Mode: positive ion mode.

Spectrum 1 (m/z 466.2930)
57.0710 <100> [C4H9+] 87.0449 <32> [C4H7O2+] 89.0605 <30> [C4H9O2+] 117.0551 <27> [C5H9O3+] 119.0496 <28> [C8H7O+] 161.0962 <54> [C11H13O+] 167.0262 <34> 173.0965 <51> [C12H13O+] 205.1955 <27> [C15H25+] 227.0833 <25> [C11H16O3P+]
Identity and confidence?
Ion formula probably C22H45NO7P+. The call may need more than this one scan. tR 14.7 min.

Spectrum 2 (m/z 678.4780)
57.0710 <12> [C4H9+] 71.0866 <38> [C5H11+] 85.1020 <23> [C6H13+] 87.0449 <23> [C4H7O2+] 89.0606 <100> [C4H9O2+] 121.0653 <11> [C8H9O+] 133.0864 <53> [C6H13O3+] 165.0911 <10> [C10H13O2+] 247.2058 <26> [C17H27O+] 291.2320 <28> [C19H31O2+]
What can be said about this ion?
Tentatively CC(C)CCCCCCc1ccc(OCCOCCOCCOCCOCCOCCOCCOCCOCCOCCO)cc1 or a related isomer (C35H64O11, [M+NH4]+). Class: Phenol ethers. tR 14.9 min.
Structure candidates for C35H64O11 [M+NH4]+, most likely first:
  CCCCCCCCCc1ccc(OCCOCCOCCOCCOCCOCCOCCOCCOCCOCCO)cc1, p=0.29
  CCCCCCC(C)(C)c1ccc(OCCOCCOCCOCCOCCOCCOCCOCCOCCOCCO)cc1, p=0.14
  CC(C)C(C)CC(C)(C)c1ccc(OCCOCCOCCOCCOCCOCCOCCOCCOCCOCCO)cc1, p=0.06
  CC(C)CCCCCCc1ccc(OCCOCCOCCOCCOCCOCCOCCOCCOCCOCCO)cc1, p=0.03
  none of these, p=0.48

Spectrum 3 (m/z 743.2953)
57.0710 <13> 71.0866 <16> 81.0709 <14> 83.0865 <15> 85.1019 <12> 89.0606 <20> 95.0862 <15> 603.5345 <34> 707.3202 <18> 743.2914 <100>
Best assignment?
Losses from the precursor: HCl to 707.3202. Small ions: 95.0862 C7H11+, 89.0606 C4H9O2+, 85.1019 C6H13+, 83.0865 C6H11+, 81.0709 C6H9+. tR 14.9 min.

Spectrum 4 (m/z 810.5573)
57.0710 <13> [C4H9+] 71.0866 <36> [C5H11+] 85.1020 <19> [C6H13+] 86.0609 <10> 87.0449 <26> [C4H7O2+] 89.0606 <100> [C4H9O2+] 121.0652 <9> [C8H9O+] 133.0864 <47> [C6H13O3+] 247.2058 <28> [C17H27O+] 291.2321 <23> [C19H31O2+]
Annotation?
Tentatively CCCCCCCCCc1ccc(OCCOCCOCCOCCOCCOCCOCCOCCOCCOCCOCCOCCOCCO)cc1 or a related isomer (C41H76O14, [M+NH4]+). tR 14.7 min.
Structure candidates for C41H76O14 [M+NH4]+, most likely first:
  CCCCCCCCCc1ccc(OCCOCCOCCOCCOCCOCCOCCOCCOCCOCCOCCOCCOCCO)cc1, p=0.23
  CCCCCCC(C)(C)c1ccc(OCCOCCOCCOCCOCCOCCOCCOCCOCCOCCOCCOCCOCCO)cc1, p=0.05
  CCC(C)CCC(CC)c1ccc(OCCOCCOCCOCCOCCOCCOCCOCCOCCOCCOCCOCCOCCO)cc1, p=0.05
  CCCCCC(C)(CC)c1ccc(OCCOCCOCCOCCOCCOCCOCCOCCOCCOCCOCCOCCOCCO)cc1, p=0.03
  none of these, p=0.64

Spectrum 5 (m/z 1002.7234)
335.2371 <20> [C24H31O+] 353.2476 <65> [C24H33O2+] 354.2509 <15> 371.2580 <100> [C24H35O3+] 372.2612 <24> 457.3315 <25> [C29H45O4+] 458.3340 <9>
Identity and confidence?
C58H100NO12+; most likely C29H48O6 as [2M+NH4]+. No structure assigned. Class: Steroids and steroid derivatives. This ion alone may not settle the call. tR 14.7 min.

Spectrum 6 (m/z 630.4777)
57.0711 <19> [C4H9+] 71.0866 <23> [C5H11+] 73.0658 <9> [C4H9O+] 85.1020 <22> [C6H13+] 87.0449 <8> [C4H7O2+] 89.0606 <100> [C4H9O2+] 117.0914 <8> [C6H13O2+] 133.0864 <35> [C6H13O3+] 177.1123 <8> [C8H17O4+] 427.2940 <6>
Annotation?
Tentatively CCCCCCCCCCCOCCOCCOCCOCCOCCOCCOCCOCCOCCOCCO or a related isomer (C31H64O11, [M+NH4]+). tR 14.8 min.
Structure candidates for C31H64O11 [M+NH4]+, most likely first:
  CCCCCCCCCCCOCCOCCOCCOCCOCCOCCOCCOCCOCCOCCO, p=0.59
  none of these, p=0.41

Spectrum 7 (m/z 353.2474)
81.0709 <23> [C6H9+] 95.0863 <33> [C7H11+] 107.0863 <18> [C8H11+] 109.1017 <18> [C8H13+] 121.1017 <18> [C9H13+] 216.0660 <20> 261.2213 <22> [C18H29O+ (loss of C6H4O)] 308.9001 <57> 335.2368 <62> [C24H31O+ (loss of H2O)] 353.2478 <100> [C24H33O2+ precursor]
What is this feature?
Ion formula probably C24H33O2+. May be an in-source fragment. tR 14.8 min.

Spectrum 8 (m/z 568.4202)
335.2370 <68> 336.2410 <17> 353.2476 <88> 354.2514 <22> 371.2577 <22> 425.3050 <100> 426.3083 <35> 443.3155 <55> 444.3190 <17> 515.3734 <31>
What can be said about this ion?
C32H58NO7+; most likely C32H54O7 as [M+NH4]+. No structure assigned. Some main peaks are unassigned, so the spectrum may be mixed. tR 14.8 min.

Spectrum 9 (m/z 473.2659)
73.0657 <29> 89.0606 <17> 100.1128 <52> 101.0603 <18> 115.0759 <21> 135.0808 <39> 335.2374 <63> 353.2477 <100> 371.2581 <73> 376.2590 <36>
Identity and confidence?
Small ions: 135.0808 C9H11O+, 115.0759 C6H11O2+, 101.0603 C5H9O2+, 100.1128 C6H14N+, 89.0606 C4H9O2+, 73.0657 C4H9O+. tR 14.8 min.

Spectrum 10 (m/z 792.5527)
57.0710 <38> [C4H9+] 67.0552 <37> [C5H7+] 71.0866 <43> [C5H11+] 81.0708 <45> [C6H9+] 91.0550 <36> [C7H7+] 93.0708 <36> [C7H9+] 95.0863 <59> [C7H11+] 184.0738 <100> [C5H15NO4P+] 651.5342 <72> 652.5377 <35>
Best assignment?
Ion formula probably C45H79NO8P+. Class: Glycerophospholipids. tR 14.9 min.

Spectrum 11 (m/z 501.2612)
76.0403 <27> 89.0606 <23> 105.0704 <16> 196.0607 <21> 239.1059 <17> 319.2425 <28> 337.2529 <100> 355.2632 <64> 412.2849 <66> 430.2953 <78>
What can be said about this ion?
Small ions: 105.0704 C8H9+, 89.0606 C4H9O2+. tR 14.8 min.

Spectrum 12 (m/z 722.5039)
57.0710 <17> [C4H9+] 71.0866 <43> [C5H11+] 85.1020 <25> [C6H13+] 87.0449 <22> [C4H7O2+] 89.0606 <100> [C4H9O2+] 121.0652 <11> [C8H9O+] 133.0864 <51> [C6H13O3+] 177.1125 <10> [C8H17O4+] 247.2057 <27> [C17H27O+] 291.2319 <24> [C19H31O2+]
Which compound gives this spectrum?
Tentatively CCCCCCCCCc1ccc(OCCOCCOCCOCCOCCOCCOCCOCCOCCOCCOCCO)cc1 or a related isomer (C37H68O12, [M+NH4]+). tR 14.8 min.
Structure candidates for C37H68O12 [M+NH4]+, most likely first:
  CCCCCCCCCc1ccc(OCCOCCOCCOCCOCCOCCOCCOCCOCCOCCOCCO)cc1, p=0.37
  CCCCCCC(C)(C)c1ccc(OCCOCCOCCOCCOCCOCCOCCOCCOCCOCCOCCO)cc1, p=0.11
  CCC(C)CCC(CC)c1ccc(OCCOCCOCCOCCOCCOCCOCCOCCOCCOCCOCCO)cc1, p=0.06
  none of these, p=0.46

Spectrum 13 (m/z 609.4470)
60.0568 <21> 105.0706 <41> [C8H9+] 337.2530 <47> 412.2846 <28> [C23H40O6+•] 466.3319 <89> [C27H46O6+•] 467.3350 <33> 484.3422 <100> [C27H48O7+•] 485.3453 <42> 556.3999 <36> [C34H54NO5+ (loss of 2 H2O + NH3)] 574.4097 <34>
Identity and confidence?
C34H61N2O7+; most likely C34H57NO7 as [M+NH4]+. No structure assigned. tR 14.8 min.

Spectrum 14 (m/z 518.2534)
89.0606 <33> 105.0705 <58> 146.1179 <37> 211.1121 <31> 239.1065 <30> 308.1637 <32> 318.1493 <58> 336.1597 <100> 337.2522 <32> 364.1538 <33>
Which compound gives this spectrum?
Small ions: 146.1179 C7H16NO2+, 105.0705 C8H9+, 89.0606 C4H9O2+. tR 14.9 min.

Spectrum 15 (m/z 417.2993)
71.0866 <21> [C5H11+] 81.0708 <13> [C6H9+] 89.0606 <15> 135.1172 <14> [C10H15+] 149.0235 <23> [C8H5O3+] 149.1326 <14> [C11H17+] 215.1798 <17> [C16H23+] 357.2788 <100> [C24H37O2+ (loss of C2H4O2)] 358.2818 <28> 376.2593 <15>
What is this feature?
Ion formula probably C26H41O4+. tR 14.8 min.

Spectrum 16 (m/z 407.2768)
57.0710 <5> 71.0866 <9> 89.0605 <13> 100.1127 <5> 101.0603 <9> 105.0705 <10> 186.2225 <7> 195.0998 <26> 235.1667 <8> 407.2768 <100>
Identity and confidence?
Small ions: 105.0705 C8H9+, 101.0603 C5H9O2+, 100.1127 C6H14N+, 89.0605 C4H9O2+. tR 14.9 min.

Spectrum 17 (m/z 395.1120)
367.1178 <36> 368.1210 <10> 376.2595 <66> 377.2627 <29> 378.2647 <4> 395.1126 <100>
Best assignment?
Ion formula probably C22H19O7+. tR 14.8 min.

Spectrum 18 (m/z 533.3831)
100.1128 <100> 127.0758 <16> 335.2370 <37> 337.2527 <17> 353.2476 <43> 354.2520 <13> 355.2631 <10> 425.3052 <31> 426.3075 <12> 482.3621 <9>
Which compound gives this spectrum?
The ion is C32H53O6+. Some main peaks are unassigned, so the spectrum may be mixed. tR 14.8 min.

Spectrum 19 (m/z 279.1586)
57.0710 <16> [C4H9+] 149.0236 <100> [C8H5O3+] 150.0268 <10> 219.1745 <16>
Which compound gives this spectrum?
Tentatively Dibutyl phthalate, CCCCOC(=O)c1ccccc1C(=O)OCCCC or a related isomer (C16H22O4, [M+H]+). tR 14.8 min.
Structure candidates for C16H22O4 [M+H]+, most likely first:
  Dibutyl phthalate, CCCCOC(=O)c1ccccc1C(=O)OCCCC, p=0.55
  Diisobutyl phthalate, CC(C)COC(=O)c1ccccc1C(=O)OCC(C)C, p=0.11
  none of these, p=0.34

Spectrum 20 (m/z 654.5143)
55.0553 <11> [C4H7+] 73.0658 <79> [C4H9O+] 115.0758 <100> [C6H11O2+] 116.0791 <6>
What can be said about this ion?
Ion formula probably C34H72NO10+. tR 14.8 min.

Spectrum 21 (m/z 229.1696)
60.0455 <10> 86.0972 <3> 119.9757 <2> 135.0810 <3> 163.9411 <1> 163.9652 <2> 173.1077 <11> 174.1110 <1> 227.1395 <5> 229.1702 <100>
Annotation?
Ion formula probably C15H21N2+. tR 14.9 min.

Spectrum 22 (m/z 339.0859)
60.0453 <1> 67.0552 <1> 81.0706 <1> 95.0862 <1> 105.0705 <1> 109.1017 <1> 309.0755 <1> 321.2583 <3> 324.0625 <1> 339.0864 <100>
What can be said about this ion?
Small ions: 109.1017 C8H13+, 105.0705 C8H9+, 95.0862 C7H11+, 81.0706 C6H9+, 67.0552 C5H7+, 60.0453 C2H6NO+. tR 14.9 min.

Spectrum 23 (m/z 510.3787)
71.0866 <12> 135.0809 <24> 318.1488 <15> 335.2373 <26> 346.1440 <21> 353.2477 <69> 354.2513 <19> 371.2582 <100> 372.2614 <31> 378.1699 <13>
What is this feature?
C29H52NO6+; most likely C29H48O6 as [M+NH4]+. No structure assigned. Some main peaks are unassigned, so the spectrum may be mixed. tR 14.7 min.

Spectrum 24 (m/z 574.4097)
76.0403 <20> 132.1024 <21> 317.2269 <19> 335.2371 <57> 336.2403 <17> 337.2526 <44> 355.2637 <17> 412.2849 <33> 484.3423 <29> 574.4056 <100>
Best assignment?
Small ions: 132.1024 C6H14NO2+, 76.0403 C2H6NO2+. tR 14.8 min.

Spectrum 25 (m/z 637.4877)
55.0554 <16> [C4H7+] 73.0658 <88> [C4H9O+] 87.0449 <10> [C4H7O2+] 89.0607 <19> 100.1129 <18> 105.0707 <13> [C8H9+] 115.0759 <100> [C6H11O2+] 335.2373 <18> [C24H31O+] 466.3324 <19> 484.3418 <20>
What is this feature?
Ion formula probably C34H69O10+. tR 14.9 min.

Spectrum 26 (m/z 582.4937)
57.0710 <40> [C4H9+] 71.0866 <43> [C5H11+] 73.0659 <15> [C4H9O+] 85.1020 <30> [C6H13+] 87.0448 <14> [C4H7O2+] 89.0606 <100> 90.0922 <26> 100.1129 <23> 133.0862 <13> 524.3340 <35>
What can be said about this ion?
Ion formula probably C31H68NO8+. tR 14.7 min.

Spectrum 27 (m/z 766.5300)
57.0710 <12> [C4H9+] 71.0866 <32> [C5H11+] 85.1020 <21> [C6H13+] 87.0449 <23> [C4H7O2+] 89.0606 <100> [C4H9O2+] 121.0653 <9> [C8H9O+] 133.0865 <47> [C6H13O3+] 177.1128 <8> [C8H17O4+] 247.2058 <27> [C17H27O+] 291.2321 <21> [C19H31O2+]
Best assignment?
Tentatively CCCCCCCCCc1ccc(OCCOCCOCCOCCOCCOCCOCCOCCOCCOCCOCCOCCO)cc1 or a related isomer (C39H72O13, [M+NH4]+). tR 14.8 min.
Structure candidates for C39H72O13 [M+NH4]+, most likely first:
  CCCCCCCCCc1ccc(OCCOCCOCCOCCOCCOCCOCCOCCOCCOCCOCCOCCO)cc1, p=0.34
  CCCCCCC(C)(C)c1ccc(OCCOCCOCCOCCOCCOCCOCCOCCOCCOCCOCCOCCO)cc1, p=0.10
  CCC(C)CCC(CC)c1ccc(OCCOCCOCCOCCOCCOCCOCCOCCOCCOCCOCCOCCO)cc1, p=0.06
  CCCCC(CCCC)c1ccc(OCCOCCOCCOCCOCCOCCOCCOCCOCCOCCOCCOCCO)cc1, p=0.03
  none of these, p=0.47

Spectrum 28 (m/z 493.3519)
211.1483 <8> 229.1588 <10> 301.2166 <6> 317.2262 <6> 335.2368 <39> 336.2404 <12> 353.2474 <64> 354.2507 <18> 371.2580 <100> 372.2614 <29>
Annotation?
C29H49O6+; most likely C29H48O6 as [M+H]+. No structure assigned. Some main peaks are unassigned, so the spectrum may be mixed. tR 14.7 min.

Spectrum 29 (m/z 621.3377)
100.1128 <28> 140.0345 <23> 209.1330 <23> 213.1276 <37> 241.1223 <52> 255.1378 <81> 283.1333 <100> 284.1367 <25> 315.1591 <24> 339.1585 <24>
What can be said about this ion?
Small ions: 140.0345 C6H6NO3+, 100.1128 C6H14N+. tR 14.9 min.

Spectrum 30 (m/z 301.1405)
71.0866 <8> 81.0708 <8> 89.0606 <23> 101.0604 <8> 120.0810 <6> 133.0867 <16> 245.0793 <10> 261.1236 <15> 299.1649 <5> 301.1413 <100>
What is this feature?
Losses from the precursor: C4H8 to 245.0793. Small ions: 133.0867 C6H13O3+, 120.0810 C8H10N+, 101.0604 C5H9O2+, 89.0606 C4H9O2+, 81.0708 C6H9+. tR 14.8 min.

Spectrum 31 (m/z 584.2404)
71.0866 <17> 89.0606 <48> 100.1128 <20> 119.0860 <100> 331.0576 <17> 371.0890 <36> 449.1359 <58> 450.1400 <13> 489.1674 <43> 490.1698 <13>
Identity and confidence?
Small ions: 119.0860 C9H11+, 100.1128 C6H14N+, 89.0606 C4H9O2+. tR 14.9 min.

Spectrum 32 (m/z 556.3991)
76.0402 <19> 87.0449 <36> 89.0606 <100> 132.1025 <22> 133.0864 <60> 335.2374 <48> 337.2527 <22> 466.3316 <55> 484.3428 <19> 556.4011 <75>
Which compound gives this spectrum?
Small ions: 133.0864 C6H13O3+, 132.1025 C6H14NO2+, 89.0606 C4H9O2+, 87.0449 C4H7O2+, 76.0402 C2H6NO2+. tR 14.8 min.

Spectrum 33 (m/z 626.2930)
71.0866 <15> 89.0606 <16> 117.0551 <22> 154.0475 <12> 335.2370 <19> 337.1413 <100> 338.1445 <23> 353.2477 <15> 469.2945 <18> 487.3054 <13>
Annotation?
Small ions: 117.0551 C5H9O3+, 89.0606 C4H9O2+. tR 14.9 min.

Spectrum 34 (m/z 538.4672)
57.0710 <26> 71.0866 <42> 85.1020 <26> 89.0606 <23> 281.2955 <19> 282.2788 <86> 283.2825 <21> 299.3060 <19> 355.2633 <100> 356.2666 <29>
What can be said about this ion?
The ion is C29H64NO7+. tR 14.8 min.

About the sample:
Species: Fusarium fujikuroi
Acquired on: Q Exactive
Treatment: conditioned medium of R. solanacearum ΔrmyA mutant (no ralsolamycin)
Material: culture extract
Medium: low-nitrogen ICI medium (6 mM NH4NO3)
Study: Fusarium
